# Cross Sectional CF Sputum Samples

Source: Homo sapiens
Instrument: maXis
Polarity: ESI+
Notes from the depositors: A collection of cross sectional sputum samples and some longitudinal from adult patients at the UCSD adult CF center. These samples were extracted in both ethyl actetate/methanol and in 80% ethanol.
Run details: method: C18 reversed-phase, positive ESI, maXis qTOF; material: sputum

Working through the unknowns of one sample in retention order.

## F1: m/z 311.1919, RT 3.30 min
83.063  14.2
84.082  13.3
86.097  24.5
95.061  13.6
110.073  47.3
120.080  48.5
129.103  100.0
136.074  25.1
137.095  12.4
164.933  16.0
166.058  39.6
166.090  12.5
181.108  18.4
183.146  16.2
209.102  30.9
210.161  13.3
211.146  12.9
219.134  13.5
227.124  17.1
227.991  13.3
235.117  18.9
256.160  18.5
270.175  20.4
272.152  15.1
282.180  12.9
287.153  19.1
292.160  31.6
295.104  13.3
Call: By mass alone: 129.103 C6H13N2O+, 120.080 C8H10N+, 95.061 C5H7N2+, 86.097 C5H12N+, 84.082 C5H10N+. Possible markers: 120.080 (phenylalanine immonium), 86.097 (leucine or isoleucine immonium). Formula: undetermined. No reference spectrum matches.

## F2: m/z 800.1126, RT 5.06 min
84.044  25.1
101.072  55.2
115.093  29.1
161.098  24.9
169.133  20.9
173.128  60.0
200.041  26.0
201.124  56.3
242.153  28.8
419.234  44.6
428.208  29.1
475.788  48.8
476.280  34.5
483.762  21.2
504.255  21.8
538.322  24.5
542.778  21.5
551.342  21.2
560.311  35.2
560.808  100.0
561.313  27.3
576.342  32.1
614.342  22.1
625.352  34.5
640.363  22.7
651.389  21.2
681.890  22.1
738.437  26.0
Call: By mass alone: 101.072 C4H9N2O+, 84.044 C4H6NO+. Possible markers: 84.044 (glutamate or glutamine fragment). Formula: undetermined. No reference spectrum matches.

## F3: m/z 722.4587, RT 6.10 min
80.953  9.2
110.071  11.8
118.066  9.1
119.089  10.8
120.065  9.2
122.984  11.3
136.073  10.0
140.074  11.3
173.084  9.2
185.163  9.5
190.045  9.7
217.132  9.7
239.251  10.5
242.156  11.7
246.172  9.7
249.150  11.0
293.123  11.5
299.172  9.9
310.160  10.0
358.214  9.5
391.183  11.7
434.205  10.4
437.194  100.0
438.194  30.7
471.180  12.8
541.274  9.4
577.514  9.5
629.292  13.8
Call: By mass alone: 120.065 C4H10NO3+, 118.066 C8H8N+. Formula: undetermined. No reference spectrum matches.

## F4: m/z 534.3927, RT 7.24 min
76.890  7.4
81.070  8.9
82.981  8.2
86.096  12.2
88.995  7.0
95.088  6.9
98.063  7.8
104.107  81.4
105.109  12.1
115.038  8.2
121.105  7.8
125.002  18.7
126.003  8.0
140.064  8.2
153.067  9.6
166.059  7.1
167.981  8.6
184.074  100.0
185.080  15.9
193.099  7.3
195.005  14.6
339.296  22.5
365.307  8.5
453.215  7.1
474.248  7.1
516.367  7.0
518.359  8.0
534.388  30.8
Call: A weak lead: LPC O-20:2, C28H56NO6P, [M+H]+. (p = 0.58).
Peaks: 81.070 C6H9+; 86.096 C5H12N+; 104.107 C5H14NO+; 153.067 C5H14O3P+; 184.074 C5H15NO4P+; 193.099 C8H18O3P+; 195.005 C5H8O6P+; 518.359 C27H53NO6P+; 534.388 C28H57NO6P+ precursor

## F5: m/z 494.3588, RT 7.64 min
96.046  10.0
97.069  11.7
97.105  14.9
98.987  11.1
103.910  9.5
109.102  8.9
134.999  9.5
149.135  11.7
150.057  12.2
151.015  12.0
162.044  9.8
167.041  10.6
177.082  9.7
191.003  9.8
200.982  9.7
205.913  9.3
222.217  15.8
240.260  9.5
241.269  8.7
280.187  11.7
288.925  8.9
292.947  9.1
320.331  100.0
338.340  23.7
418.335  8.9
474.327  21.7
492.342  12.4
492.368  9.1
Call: By mass alone: 109.102 C8H13+. Formula candidates: C25H53NO6P+ 0.16. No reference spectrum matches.
